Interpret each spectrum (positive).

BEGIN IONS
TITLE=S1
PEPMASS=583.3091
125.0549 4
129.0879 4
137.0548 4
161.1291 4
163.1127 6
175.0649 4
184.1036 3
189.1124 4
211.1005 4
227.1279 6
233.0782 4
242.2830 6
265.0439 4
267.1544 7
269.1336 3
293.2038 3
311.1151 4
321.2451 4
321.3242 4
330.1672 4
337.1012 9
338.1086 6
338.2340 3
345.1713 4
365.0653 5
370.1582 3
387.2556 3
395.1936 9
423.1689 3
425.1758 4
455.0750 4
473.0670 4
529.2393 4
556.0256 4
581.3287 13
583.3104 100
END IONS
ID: Best ion formula, uncertain: C28H48NaO11+. This ion alone may not settle the call. tR 4.8 min.

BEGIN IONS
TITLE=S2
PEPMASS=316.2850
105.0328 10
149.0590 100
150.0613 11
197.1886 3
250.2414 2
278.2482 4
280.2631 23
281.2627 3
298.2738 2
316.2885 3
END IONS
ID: Losses from the precursor: 2 H2O to 280.2631. C18H38NO3+; most likely C18H37NO3 as [M+H]+. No structure assigned. tR 4.7 min.

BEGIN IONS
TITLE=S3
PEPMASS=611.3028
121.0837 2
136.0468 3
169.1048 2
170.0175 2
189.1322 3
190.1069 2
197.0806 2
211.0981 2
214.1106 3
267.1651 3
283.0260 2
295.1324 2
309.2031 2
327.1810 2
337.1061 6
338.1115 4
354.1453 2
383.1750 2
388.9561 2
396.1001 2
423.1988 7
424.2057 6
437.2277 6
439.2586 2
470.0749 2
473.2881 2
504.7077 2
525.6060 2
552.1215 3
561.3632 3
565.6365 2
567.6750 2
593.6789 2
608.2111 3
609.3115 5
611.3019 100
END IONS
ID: Ion formula C29H48NaO12+; adduct and structure open. A better scan would help confirm this. tR 4.9 min.

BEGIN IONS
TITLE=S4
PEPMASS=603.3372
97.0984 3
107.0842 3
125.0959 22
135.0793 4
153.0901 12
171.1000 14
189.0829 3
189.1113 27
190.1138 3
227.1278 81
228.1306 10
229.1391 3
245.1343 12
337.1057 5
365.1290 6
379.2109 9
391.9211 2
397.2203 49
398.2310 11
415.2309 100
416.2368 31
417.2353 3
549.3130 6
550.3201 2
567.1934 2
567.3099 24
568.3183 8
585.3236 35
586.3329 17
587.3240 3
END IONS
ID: Best ion formula, uncertain: C30H51O12+. tR 5.1 min.

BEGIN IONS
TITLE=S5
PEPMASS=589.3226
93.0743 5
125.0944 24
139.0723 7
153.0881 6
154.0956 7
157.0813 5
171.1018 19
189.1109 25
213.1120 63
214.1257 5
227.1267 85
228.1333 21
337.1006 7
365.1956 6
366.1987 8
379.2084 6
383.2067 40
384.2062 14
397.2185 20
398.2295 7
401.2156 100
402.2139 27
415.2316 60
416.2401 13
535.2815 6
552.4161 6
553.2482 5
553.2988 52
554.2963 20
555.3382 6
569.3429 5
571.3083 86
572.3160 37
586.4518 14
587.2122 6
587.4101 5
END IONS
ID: Losses from the precursor: 2 H2O to 553.2988. Main product ions: 571.3083 C29H47O11+, 401.2156 C20H33O8+. Best ion formula, uncertain: C29H49O12+. tR 4.9 min.

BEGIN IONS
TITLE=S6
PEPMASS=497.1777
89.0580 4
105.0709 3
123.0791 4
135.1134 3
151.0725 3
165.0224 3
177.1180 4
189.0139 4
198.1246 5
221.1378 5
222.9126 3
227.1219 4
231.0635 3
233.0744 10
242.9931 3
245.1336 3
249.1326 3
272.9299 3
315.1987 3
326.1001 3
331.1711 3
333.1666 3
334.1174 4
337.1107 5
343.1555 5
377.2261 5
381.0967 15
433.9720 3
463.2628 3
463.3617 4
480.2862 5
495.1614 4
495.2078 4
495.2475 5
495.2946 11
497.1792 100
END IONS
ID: Best ion formula, uncertain: C25H30NaO9+. A better scan would help confirm this. tR 5.0 min.

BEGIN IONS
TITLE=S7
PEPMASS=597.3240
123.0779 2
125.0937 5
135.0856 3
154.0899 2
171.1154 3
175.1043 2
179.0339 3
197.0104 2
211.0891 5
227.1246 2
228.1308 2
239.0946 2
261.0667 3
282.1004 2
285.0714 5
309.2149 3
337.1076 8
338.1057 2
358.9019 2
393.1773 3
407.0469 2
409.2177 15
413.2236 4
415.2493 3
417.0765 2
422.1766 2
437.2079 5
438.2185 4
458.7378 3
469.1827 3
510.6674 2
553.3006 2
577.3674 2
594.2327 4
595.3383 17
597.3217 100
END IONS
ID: Ion formula C29H50NaO11+; adduct and structure open. A better scan would help confirm this. tR 5.0 min.

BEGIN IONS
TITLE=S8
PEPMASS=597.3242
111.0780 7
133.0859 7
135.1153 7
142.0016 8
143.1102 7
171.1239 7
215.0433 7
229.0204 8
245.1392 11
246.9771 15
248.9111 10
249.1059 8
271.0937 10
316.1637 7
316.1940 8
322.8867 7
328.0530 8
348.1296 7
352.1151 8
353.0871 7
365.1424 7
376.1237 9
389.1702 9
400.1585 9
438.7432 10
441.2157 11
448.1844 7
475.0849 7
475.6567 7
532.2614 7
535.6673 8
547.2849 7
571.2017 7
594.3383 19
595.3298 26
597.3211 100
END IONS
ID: Ion formula C29H50NaO11+; adduct and structure open. A better scan would help confirm this. tR 5.0 min.

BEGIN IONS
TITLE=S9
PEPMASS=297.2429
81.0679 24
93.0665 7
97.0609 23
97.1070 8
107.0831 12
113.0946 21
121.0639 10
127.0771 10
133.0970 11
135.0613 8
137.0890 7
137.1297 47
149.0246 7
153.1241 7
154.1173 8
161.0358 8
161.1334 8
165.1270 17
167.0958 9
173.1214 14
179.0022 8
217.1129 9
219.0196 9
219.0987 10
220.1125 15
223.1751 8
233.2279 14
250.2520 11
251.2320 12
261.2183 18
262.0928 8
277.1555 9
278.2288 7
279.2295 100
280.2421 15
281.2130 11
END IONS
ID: Losses from the precursor: CH2O2 + H2O to 233.2279. Ion formula C18H33O3+; adduct and structure open. tR 4.7 min.

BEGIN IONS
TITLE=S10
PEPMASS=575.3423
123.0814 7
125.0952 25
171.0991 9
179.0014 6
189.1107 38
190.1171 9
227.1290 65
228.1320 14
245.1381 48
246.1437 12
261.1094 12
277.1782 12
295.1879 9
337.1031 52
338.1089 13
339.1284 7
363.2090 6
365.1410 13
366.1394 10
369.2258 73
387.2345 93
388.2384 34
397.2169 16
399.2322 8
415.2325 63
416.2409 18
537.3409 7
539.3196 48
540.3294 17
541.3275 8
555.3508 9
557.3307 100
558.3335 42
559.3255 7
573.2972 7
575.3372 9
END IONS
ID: Losses from the precursor: H2O to 557.3307, 2 H2O to 539.3196. Best ion formula, uncertain: C29H51O11+. A better scan would help confirm this. tR 5.0 min.

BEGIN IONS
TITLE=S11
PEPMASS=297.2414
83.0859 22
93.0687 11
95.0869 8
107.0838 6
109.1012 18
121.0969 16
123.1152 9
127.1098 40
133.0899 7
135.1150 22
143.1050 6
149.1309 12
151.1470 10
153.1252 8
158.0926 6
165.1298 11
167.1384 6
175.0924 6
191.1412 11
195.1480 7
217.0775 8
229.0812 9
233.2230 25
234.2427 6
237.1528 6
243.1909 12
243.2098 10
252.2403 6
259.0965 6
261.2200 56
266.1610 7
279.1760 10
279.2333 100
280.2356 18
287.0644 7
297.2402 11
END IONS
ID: Losses from the precursor: 2 H2O to 261.2200. Ion formula C18H33O3+; adduct and structure open. A better scan would help confirm this. tR 4.8 min.

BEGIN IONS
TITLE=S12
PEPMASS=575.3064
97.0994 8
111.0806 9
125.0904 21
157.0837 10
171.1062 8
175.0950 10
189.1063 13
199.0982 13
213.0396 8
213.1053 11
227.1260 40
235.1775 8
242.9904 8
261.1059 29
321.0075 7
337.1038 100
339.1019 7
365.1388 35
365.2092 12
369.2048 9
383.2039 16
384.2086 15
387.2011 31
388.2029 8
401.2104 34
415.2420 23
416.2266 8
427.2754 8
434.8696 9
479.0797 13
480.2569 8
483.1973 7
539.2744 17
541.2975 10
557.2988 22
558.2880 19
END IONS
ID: Best ion formula, uncertain: C28H47O12+. A better scan would help confirm this. Some main peaks are unassigned, so the spectrum may be mixed. tR 4.7 min.

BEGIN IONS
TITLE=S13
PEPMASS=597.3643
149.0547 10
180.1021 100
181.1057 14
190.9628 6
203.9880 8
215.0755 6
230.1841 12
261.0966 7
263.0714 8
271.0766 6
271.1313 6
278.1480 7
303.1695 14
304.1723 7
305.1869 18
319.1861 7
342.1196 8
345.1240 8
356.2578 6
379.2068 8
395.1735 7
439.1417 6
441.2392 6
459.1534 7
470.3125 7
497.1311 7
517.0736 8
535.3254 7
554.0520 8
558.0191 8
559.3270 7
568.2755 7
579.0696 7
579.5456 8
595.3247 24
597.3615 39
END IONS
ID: Fragment formulas: 305.1869 C17H25N2O3+, 303.1695 C17H23N2O3+, 180.1021 C10H14NO2+, 149.0547 C4H9N2O4+. Likely Stercobilinogen, CCC1C(=O)NC(Cc2[nH]c(Cc3[nH]c(CC4NC(=O)C(C)C4CC)c(C)c3CCC(=O)O)c(CCC(=O)O)c2C)C1C (C33H48N4O6, [M+H]+). tR 4.7 min.
Candidates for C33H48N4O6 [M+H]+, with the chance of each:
- Stercobilinogen, CCC1C(=O)NC(Cc2[nH]c(Cc3[nH]c(CC4NC(=O)C(C)C4CC)c(C)c3CCC(=O)O)c(CCC(=O)O)c2C)C1C: 0.72
- not listed: 0.28

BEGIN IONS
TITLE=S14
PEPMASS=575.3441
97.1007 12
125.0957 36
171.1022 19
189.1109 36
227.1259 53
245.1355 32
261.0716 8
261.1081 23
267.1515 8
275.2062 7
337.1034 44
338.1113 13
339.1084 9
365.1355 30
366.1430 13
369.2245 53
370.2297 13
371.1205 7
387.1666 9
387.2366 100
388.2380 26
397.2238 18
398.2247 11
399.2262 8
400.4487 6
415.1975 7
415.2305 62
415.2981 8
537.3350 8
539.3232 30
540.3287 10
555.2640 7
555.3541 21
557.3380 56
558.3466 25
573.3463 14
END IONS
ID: Losses from the precursor: 2 H2O to 539.3232. Best ion formula, uncertain: C29H51O11+. A better scan would help confirm this. tR 5.0 min.

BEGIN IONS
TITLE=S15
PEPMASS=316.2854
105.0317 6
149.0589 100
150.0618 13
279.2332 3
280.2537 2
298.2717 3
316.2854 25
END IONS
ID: Best ion formula, uncertain: C18H38NO3+. A better scan would help confirm this. tR 5.0 min.

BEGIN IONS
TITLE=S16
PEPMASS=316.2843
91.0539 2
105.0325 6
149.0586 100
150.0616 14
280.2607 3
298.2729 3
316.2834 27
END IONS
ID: Best ion formula, uncertain: C18H38NO3+. tR 5.0 min.

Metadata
Source: Homo sapiens
Acquired on: maXis
Preparation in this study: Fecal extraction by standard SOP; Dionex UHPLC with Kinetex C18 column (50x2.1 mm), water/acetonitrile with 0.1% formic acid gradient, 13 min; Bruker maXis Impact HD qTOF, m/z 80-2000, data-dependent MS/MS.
Sample: material: feces
Study: Danone fermentation study
MassIVE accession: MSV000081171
